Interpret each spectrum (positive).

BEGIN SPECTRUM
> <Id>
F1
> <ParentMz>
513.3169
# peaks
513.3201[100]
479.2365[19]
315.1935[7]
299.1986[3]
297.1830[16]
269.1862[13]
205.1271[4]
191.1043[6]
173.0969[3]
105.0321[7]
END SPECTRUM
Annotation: No confident formula. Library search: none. Retention 5.2 min.

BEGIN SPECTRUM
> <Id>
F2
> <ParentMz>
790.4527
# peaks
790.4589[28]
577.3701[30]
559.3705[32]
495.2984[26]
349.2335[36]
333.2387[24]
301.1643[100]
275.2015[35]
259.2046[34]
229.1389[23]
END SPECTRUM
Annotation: No confident formula. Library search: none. Retention 5.5 min.

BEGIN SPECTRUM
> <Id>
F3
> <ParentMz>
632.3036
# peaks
314.1804[13]
313.1782[100] C20H25O3+
296.1774[20] C20H24O2+•
295.1728[22] C13H27O7+
279.1724[13] C20H23O+
267.1749[20] C19H23O+
225.1250[16]
197.1336[13]
145.1008[14]
105.0322[24] C7H5O+
END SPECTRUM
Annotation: Likely formula C33H42O11 ([M+NH4]+, ion C33H46NO11+). Retention 5.3 min.

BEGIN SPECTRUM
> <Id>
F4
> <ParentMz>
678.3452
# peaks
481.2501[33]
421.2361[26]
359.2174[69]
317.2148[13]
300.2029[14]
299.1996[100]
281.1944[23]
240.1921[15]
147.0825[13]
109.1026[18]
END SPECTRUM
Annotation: No confident formula. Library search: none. Retention 5.0 min.

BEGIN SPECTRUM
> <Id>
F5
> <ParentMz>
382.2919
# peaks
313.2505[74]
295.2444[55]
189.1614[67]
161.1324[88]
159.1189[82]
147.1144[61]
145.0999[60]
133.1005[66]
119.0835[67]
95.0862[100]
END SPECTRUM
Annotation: Tentative composition C22H40NO4+. Retention 5.1 min.

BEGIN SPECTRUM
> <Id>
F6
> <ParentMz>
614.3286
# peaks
314.1830[13]
313.1778[100] C20H25O3+
295.1682[71] C20H23O2+
277.1569[20] C20H21O+
267.1750[27] C19H23O+
253.1221[11] C17H17O2+
249.1597[10]
207.1090[15]
161.0948[13] C11H13O+
159.0824[9]
END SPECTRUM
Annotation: Likely formula C34H44O9 ([M+NH4]+, ion C34H48NO9+). Retention 5.2 min.

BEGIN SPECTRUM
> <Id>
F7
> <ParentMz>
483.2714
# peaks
405.2416[25] C27H33O3+ (loss of C2H6O3)
301.2151[57] C20H29O2+
284.2085[13]
283.2054[100] C20H27O+
265.1946[22] C20H25+
163.1117[18] C11H15O+
161.0956[22] C11H13O+
145.1010[17]
121.1009[23]
105.0333[17] C7H5O+
END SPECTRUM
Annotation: Likely formula C29H38O6 ([M+H]+, ion C29H39O6+). Retention 5.4 min.

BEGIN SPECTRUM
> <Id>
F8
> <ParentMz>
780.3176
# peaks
720.3015[61] C39H46NO12+ (loss of C2H4O2)
660.2788[35] C37H42NO10+
556.2534[46] C30H38NO9+
436.2190[41] C19H34NO10+
418.1924[56] C15H32NO12+
313.1787[35] C20H25O3+
295.1700[77] C20H23O2+
277.1603[53]
124.0390[100] C6H6NO2+
105.0315[76]
END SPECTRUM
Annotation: Likely formula C41H49NO14 ([M+H]+, ion C41H50NO14+). Retention 5.0 min.
Candidates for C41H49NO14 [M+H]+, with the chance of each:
- Jatrophane 5, C=C1C(OC(C)=O)C(O)C(OC(=O)c2cccnc2)C(C)(C)C=CC(C)C(OC(C)=O)C2(O)CC(C)(OC(C)=O)C(OC(=O)c3ccccc3)C2C1OC(C)=O: 0.38
- something else: 0.62

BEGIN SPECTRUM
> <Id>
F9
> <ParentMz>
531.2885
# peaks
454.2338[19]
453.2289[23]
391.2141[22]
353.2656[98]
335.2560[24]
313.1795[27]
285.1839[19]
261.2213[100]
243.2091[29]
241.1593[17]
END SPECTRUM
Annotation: No confident formula. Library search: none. Retention 5.6 min.

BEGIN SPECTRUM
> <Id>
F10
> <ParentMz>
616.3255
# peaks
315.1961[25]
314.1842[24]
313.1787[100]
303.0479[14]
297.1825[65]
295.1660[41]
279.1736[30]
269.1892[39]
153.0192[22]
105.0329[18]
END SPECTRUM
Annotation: Tentative composition C34H48NO9+. What was isolated is the M+2 isotope of that ion. Retention 5.3 min.

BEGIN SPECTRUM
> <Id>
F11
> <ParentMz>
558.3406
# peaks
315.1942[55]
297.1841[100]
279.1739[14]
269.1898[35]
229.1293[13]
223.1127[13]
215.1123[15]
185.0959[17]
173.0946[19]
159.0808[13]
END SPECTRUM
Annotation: No confident formula. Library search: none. Retention 4.9 min.

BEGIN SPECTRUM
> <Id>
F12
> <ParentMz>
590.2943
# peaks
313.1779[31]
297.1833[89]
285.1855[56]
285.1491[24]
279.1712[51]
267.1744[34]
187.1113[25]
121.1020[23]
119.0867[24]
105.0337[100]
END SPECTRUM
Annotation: No confident formula. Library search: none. Retention 5.2 min.

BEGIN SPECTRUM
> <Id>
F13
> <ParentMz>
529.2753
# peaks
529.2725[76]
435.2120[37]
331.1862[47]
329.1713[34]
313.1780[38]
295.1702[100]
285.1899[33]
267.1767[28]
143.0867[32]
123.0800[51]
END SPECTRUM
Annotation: No confident formula. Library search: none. Retention 4.8 min.

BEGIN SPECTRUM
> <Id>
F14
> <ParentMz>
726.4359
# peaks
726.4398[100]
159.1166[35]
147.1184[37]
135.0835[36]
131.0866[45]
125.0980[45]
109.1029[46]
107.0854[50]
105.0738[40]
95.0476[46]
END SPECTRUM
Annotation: Small ions: 107.0854 C8H11+. No confident formula. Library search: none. Retention 4.9 min.

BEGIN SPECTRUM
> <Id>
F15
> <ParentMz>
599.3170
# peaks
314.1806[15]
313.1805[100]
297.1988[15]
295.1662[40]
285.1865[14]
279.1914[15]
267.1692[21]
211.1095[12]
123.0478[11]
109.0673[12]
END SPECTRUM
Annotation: Composition C34H47O9+; not identified further. Another ion of the same compound would help confirm this. Much of the strong signal is not assigned to this ion. Retention 5.1 min.

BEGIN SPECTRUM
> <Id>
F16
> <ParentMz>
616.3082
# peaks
357.2076[15] C25H27NO+•
315.1960[34] C20H27O3+
297.1848[100] C20H25O2+
279.1726[29] C20H23O+
269.1890[69] C19H25O+
251.1791[24] C19H23+
227.1449[14]
211.1479[20] C16H19+
197.1321[14] C15H17+
105.0331[23] C7H5O+
END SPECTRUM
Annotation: Likely formula C33H42O10 ([M+NH4]+, ion C33H46NO10+). Retention 5.4 min.

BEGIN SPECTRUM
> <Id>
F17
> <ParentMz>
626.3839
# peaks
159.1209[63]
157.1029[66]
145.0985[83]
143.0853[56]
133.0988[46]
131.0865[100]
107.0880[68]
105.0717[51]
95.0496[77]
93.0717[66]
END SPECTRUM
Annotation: Tentative composition C33H56NO10+. Retention 4.9 min.

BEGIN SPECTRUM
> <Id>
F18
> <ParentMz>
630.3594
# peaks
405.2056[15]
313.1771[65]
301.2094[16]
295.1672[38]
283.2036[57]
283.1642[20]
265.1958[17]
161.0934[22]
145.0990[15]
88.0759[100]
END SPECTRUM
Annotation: Small ions: 88.0759 C4H10NO+. No confident formula. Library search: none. Retention 5.5 min.

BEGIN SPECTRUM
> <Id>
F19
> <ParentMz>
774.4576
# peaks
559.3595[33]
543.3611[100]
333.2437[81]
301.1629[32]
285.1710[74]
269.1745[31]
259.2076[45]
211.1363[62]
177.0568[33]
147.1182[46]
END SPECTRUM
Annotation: No confident formula. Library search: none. Retention 5.0 min.

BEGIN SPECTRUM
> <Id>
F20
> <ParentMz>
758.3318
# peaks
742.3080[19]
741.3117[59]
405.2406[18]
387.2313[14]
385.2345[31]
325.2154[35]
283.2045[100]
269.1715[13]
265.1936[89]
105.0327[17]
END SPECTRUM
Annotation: Losses from the precursor: NH3 to 741.3117. No confident formula. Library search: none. Retention 5.3 min.

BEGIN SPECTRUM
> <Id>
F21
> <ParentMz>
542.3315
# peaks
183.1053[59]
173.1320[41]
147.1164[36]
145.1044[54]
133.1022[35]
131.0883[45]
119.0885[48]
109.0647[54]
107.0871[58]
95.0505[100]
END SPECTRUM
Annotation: Small ions: 173.1320 C13H17+, 109.0647 C7H9O+. No confident formula. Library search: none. Retention 4.8 min.

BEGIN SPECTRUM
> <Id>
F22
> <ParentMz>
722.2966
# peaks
645.2527[50] C33H41O13+ (loss of C2H7NO2)
523.2209[52] C29H33NO8+•
463.1874[78]
429.1916[62] C24H29O7+
369.1693[61] C22H25O5+
327.1636[96] C13H27O9+
309.1529[58] C13H25O8+
163.0760[47]
107.0488[51] C7H7O+
105.0326[100] C7H5O+
END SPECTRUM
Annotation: Tentative composition C35H48NO15+. Retention 4.8 min.

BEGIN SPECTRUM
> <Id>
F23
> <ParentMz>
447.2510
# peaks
429.2991[10]
326.2131[11]
325.2173[88] C22H29O2+
283.2021[22]
265.1956[62] C20H25+
199.1459[7]
163.1139[9]
161.0957[73] C11H13O+
123.1163[50] C9H15+
105.0335[100] C7H5O+
END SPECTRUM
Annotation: Tentative composition C29H35O4+. Retention 5.5 min.

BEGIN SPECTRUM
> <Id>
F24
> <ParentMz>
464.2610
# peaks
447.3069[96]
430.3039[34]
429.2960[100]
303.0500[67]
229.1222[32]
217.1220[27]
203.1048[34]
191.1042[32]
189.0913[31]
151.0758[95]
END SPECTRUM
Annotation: Tentative composition C25H38NO7+. Much of the strong signal is not assigned to this ion. Retention 4.8 min.

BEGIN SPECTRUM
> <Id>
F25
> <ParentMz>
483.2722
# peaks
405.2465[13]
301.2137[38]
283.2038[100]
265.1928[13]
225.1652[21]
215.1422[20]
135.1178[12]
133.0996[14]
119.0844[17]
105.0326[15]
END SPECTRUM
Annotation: Small ions: 119.0844 C9H11+. No confident formula. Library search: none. Retention 4.8 min.

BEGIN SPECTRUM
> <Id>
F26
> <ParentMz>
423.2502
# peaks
302.2192[16]
301.2159[99] C20H29O2+
284.2066[8]
283.2065[44] C20H27O+
255.2100[10] C19H27+
179.1052[8] C11H15O2+
163.1122[100] C11H15O+
139.1122[9] C9H15O+
135.1169[14]
121.1004[21]
END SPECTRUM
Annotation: Likely formula C27H34O4 ([M+H]+, ion C27H35O4+). Retention 5.4 min.

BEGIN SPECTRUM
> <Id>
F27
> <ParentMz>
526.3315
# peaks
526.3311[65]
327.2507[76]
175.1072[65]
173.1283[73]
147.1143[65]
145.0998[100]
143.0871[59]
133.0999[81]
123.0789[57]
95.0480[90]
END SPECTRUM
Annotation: No confident formula. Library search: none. Retention 4.7 min.

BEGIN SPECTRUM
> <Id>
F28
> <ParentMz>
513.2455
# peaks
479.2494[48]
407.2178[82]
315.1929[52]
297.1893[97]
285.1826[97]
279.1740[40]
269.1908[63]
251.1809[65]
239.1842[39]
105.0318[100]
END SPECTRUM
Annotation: No confident formula. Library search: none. Retention 5.1 min.

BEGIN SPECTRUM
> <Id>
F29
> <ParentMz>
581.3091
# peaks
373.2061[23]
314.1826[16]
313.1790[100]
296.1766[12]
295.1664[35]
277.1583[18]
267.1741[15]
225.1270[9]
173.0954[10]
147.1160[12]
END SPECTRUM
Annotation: No confident formula. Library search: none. Retention 4.7 min.

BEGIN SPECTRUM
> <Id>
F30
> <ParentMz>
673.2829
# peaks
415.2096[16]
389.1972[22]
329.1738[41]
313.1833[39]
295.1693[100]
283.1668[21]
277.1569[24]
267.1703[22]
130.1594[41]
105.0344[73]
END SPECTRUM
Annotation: Likely formula C35H44O13 ([M+H]+, ion C35H45O13+). Retention 5.4 min.

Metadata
Source given for the study: eudicotyledons
Acquired on: Maxis II q-TOF
Preparation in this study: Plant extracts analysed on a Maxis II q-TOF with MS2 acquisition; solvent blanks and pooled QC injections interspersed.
Data set: Various plant parts
